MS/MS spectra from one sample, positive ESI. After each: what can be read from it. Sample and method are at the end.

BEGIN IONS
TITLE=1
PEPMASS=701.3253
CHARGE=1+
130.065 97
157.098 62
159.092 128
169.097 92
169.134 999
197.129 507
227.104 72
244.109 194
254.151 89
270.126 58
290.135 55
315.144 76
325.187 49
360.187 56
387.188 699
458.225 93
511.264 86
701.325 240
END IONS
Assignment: Low-mass fragments fit 169.134 C9H17N2O+, 159.092 C10H11N2+, 157.098 C7H13N2O2+, 130.065 C9H8N+. No formula scored well. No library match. Observed at 2.3 min.

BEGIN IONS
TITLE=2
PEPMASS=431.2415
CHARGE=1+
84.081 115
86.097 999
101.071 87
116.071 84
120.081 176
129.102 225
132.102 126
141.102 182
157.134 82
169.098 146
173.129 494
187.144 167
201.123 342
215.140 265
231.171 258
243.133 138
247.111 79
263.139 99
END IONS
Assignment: Low-mass fragments fit 173.129 C8H17N2O2+, 169.098 C8H13N2O2+, 157.134 C8H17N2O+, 132.102 C6H14NO2+, 129.102 C6H13N2O+, 120.081 C8H10N+, 116.071 C5H10NO2+, 101.071 C4H9N2O+, 86.097 C5H12N+, 84.081 C5H10N+. Often a marker: 120.081 (phenylalanine immonium), 86.097 (leucine or isoleucine immonium); isomers are possible. No formula scored well. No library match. Observed at 2.3 min.

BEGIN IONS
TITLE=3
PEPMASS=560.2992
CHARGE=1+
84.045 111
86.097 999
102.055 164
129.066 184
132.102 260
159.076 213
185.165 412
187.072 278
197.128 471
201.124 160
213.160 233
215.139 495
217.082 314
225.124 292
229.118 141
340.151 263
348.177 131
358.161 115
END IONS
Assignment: Low-mass fragments fit 159.076 C6H11N2O3+, 132.102 C6H14NO2+, 129.066 C5H9N2O2+, 102.055 C4H8NO2+, 86.097 C5H12N+, 84.045 C4H6NO+. Often a marker: 86.097 (leucine or isoleucine immonium); isomers are possible. No formula scored well. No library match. Observed at 2.4 min.

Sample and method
Species: Bacillus subtilis
Acquired on: Q Exactive
Preparation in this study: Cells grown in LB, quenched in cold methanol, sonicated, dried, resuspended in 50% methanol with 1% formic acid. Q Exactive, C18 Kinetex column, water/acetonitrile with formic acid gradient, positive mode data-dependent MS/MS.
Dataset: Bacillus-Fungus interaction IV
MassIVE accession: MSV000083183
